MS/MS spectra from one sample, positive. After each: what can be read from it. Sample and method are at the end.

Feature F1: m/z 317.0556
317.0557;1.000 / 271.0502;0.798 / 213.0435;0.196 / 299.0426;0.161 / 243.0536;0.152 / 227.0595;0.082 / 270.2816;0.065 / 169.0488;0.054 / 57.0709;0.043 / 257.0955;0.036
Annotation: Mass differences fit CH2O2 to 271.0502. Small ions: 57.0709 C4H9+. Tentative formulas, best first: C15H10FN2O5+ (score 0.74, explains 73%); C10H13N4O6S+ (score 0.16, explains 79%). If right, neutral C15H9FN2O5, [M+H]+. Retention time: 52.6 min.

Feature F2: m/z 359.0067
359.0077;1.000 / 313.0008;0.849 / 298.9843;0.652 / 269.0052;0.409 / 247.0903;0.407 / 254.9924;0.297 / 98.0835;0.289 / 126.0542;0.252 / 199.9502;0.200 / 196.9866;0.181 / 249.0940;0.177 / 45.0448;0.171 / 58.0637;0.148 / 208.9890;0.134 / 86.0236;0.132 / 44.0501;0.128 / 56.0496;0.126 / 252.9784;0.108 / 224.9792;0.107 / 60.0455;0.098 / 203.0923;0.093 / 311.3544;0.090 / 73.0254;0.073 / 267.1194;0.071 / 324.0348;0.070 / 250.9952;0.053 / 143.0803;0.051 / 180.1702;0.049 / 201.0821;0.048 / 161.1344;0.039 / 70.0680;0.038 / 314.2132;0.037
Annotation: Mass differences fit CH2O2 to 313.0008, C2H4O2 to 298.9843. Small ions: 86.0236 C3H4NO2+, 56.0496 C3H6N+, 44.0501 C2H6N+. Tentative formulas, best first: C13H16BrN2O3S+ (score 0.11, explains 84%). Retention time: 52.3 min.

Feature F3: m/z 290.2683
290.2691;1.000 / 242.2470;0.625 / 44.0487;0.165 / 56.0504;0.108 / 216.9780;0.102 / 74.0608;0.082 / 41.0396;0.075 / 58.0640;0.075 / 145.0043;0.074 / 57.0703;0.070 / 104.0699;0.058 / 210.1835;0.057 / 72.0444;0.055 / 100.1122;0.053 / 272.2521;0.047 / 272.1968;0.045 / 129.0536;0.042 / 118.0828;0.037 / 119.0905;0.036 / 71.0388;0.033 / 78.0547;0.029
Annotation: Fragment formulas: 242.2470 C15H32NO+, 56.0504 C3H6N+, 44.0487 C2H6N+. Tentative composition C16H36NO3+. Estimated probability 0.89. Retention time: 52.0 min.

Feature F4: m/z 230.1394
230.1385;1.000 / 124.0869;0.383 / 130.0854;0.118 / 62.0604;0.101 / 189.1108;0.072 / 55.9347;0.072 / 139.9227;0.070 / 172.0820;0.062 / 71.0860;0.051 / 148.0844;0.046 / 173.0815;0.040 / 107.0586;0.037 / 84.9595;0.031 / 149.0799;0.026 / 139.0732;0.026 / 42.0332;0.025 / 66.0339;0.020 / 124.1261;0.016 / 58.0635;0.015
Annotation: Ion formula C12H16N5+; adduct and structure open. This scan alone may not settle the call. Retention time: 52.6 min.

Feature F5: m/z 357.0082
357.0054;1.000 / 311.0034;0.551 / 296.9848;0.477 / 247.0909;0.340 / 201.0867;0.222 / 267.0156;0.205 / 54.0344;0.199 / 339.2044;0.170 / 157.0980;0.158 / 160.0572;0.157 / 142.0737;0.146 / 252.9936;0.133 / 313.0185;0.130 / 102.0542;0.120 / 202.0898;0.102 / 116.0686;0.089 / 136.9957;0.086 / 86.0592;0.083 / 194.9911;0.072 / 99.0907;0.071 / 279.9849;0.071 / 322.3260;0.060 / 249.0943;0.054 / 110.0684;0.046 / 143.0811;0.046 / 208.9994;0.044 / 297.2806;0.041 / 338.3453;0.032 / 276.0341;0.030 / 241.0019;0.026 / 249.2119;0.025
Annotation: Mass differences fit CO2 to 313.0185, CH2O2 to 311.0034. Small ions: 102.0542 C4H8NO2+, 86.0592 C4H8NO+, 54.0344 C3H4N+. Retention time: 52.7 min.

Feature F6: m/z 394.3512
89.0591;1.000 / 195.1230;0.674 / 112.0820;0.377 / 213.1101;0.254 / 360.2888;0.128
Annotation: Tentative composition C21H48NO5+. Estimated probability 0.57. Retention time: 52.3 min.
Chance of each structure for C21H44O5 [M+NH4]+: 2-[2-[2-(2-tridecoxyethoxy)ethoxy]ethoxy]ethanol, CCCCCCCCCCCCCOCCOCCOCCOCCO 0.42; other 0.58

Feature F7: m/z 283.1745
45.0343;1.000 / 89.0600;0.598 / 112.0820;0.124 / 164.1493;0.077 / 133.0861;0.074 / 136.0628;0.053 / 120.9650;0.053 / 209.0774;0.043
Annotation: Fragments: 133.0861 C6H13O3+, 89.0600 C4H9O2+, 45.0343 C2H5O+. Tentatively Hexaethylene glycol, OCCOCCOCCOCCOCCOCCO (C12H26O7, [M+H]+). Likely class: Organooxygen compounds. Estimated probability 0.67. Retention time: 52.2 min.
Chance of each structure for C12H26O7 [M+H]+: Hexaethylene glycol, OCCOCCOCCOCCOCCOCCO 0.67; other 0.33

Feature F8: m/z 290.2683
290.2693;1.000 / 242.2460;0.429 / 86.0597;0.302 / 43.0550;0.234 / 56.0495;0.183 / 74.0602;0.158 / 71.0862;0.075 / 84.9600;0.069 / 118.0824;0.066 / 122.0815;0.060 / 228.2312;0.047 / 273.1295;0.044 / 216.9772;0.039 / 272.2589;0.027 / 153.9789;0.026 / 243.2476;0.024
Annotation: Fragment formulas: 242.2460 C15H32NO+, 86.0597 C4H8NO+. Ion C16H36NO3+, likely [M+H]+ of C16H35NO3; structure open. Likely class: Organonitrogen compounds. Estimated probability 0.73. Retention time: 52.6 min.
Chance of each structure for C16H35NO3 [M+H]+: N,N-bis(2-hydroxyethyl)dodecan-1-amine oxide, CCCCCCCCCCCC[N+]([O-])(CCO)CCO 0.37; other 0.63

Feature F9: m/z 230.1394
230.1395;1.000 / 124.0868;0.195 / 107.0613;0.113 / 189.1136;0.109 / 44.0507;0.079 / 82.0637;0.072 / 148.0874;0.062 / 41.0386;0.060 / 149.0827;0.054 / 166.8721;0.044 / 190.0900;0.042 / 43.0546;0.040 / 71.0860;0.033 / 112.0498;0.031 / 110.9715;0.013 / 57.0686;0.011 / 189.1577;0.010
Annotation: Assigned ions: 189.1136 C10H13N4+, 124.0868 C6H10N3+, 107.0613 C6H7N2+. Tentative composition C12H16N5+. Estimated probability 0.62. Retention time: 52.0 min.

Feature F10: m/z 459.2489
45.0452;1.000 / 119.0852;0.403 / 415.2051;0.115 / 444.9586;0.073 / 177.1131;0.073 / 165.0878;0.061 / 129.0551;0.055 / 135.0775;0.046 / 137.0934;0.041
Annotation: Small ions: 129.0551 C6H9O3+, 119.0852 C9H11+. Tentative formulas, best first: C25H35N2O6+ (score 0.34, explains 65%). Retention time: 52.4 min.

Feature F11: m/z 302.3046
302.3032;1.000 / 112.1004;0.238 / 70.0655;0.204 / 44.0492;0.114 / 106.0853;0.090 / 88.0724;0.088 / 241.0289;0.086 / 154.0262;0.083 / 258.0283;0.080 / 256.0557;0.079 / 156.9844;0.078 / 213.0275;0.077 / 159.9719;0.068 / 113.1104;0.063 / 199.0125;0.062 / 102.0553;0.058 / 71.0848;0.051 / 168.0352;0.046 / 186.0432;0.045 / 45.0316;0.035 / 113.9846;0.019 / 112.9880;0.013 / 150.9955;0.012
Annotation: Fragments: 106.0853 C4H12NO2+, 70.0655 C4H8N+, 44.0492 C2H6N+. Tentative composition C18H40NO2+. Retention time: 52.5 min.

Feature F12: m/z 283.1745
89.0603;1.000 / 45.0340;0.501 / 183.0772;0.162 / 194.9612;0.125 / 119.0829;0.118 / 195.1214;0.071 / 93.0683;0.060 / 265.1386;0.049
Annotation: Fragment formulas: 195.1214 C8H19O5+, 89.0603 C4H9O2+, 45.0340 C2H5O+. Tentatively Hexaethylene glycol, OCCOCCOCCOCCOCCOCCO (C12H26O7, [M+H]+). Likely class: Organooxygen compounds. Estimated probability 0.65. Retention time: 52.7 min.
Chance of each structure for C12H26O7 [M+H]+: Hexaethylene glycol, OCCOCCOCCOCCOCCOCCO 0.65; other 0.35

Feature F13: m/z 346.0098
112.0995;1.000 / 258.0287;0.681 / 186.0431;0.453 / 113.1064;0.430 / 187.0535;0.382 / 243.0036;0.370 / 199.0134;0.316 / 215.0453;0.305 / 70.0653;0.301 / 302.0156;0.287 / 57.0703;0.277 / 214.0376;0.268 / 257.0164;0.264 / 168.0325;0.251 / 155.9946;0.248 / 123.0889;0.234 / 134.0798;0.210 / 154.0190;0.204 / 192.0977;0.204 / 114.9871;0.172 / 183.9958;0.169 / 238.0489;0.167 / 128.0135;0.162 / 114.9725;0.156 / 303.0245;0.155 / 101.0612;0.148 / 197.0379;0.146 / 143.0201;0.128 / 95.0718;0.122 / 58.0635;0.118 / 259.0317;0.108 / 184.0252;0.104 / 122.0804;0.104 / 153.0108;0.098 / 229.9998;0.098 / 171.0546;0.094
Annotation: Small ions: 113.1064 C6H13N2+, 70.0653 C4H8N+, 57.0703 C4H9+. Possible markers: 70.0653 (proline immonium). Retention time: 52.4 min.

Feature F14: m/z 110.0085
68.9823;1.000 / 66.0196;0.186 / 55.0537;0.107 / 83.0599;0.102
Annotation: Mass differences fit CO2 to 66.0196. Tentative composition CH4NO5+. This scan alone may not settle the call. Some main peaks are unassigned, so the spectrum may be mixed. Retention time: 52.2 min.

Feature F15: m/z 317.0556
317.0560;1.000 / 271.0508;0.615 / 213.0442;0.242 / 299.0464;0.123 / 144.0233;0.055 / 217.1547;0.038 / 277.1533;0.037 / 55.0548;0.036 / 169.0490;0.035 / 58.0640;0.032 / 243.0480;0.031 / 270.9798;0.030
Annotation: Mass differences fit H2O to 299.0464, CH2O2 to 271.0508. Tentative formulas, best first: C15H10FN2O5+ (score 0.71, explains 69%); C10H13N4O6S+ (score 0.15, explains 74%); C13H14N2NaO4S+ (score 0.13, explains 69%). If right, neutral C15H9FN2O5, [M+H]+. Assuming C15H10FN2O5+: peaks explained: 299.0464 C15H8FN2O4+, 271.0508 C14H8FN2O3+. Retention time: 52.0 min.

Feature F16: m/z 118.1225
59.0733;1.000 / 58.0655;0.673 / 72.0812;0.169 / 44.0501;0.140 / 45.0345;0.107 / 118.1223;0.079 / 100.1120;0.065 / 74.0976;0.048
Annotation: Mass differences fit C2H6O to 72.0812. Fragments: 72.0812 C4H10N+, 58.0655 C3H8N+. Likely N,N-Diethylethanolamine, CCN(CC)CCO (C6H15NO, [M+H]+). Likely class: Organonitrogen compounds. Estimated probability 0.80. Retention time: 52.5 min.
Chance of each structure for C6H15NO [M+H]+: N,N-Diethylethanolamine, CCN(CC)CCO 0.80; other 0.20

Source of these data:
Sample origin: Homo sapiens
Acquired on: 6545 Q-TOF LC/MS
Dose: 20 uL injection
Data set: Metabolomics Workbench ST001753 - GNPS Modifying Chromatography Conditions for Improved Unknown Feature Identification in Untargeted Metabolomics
Keywords: GNPS
Accession: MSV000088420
